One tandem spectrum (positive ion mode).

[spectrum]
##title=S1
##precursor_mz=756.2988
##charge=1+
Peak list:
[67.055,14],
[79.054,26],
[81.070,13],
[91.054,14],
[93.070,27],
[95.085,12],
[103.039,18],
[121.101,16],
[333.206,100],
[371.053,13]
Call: By mass alone: 121.101 C9H13+, 103.039 C4H7O3+, 95.085 C7H11+, 93.070 C7H9+, 91.054 C7H7+, 81.070 C6H9+, 79.054 C6H7+, 67.055 C5H7+. Observed at 4.1 min.

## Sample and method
Source given for the study: environmental samples
Acquired on: Q Exactive
Preparation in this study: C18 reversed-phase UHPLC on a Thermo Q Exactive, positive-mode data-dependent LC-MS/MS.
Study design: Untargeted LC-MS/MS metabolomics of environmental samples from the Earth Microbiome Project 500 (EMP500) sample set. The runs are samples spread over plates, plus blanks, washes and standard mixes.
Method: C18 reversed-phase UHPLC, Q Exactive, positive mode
Dataset: EMP 500 Metabolomics
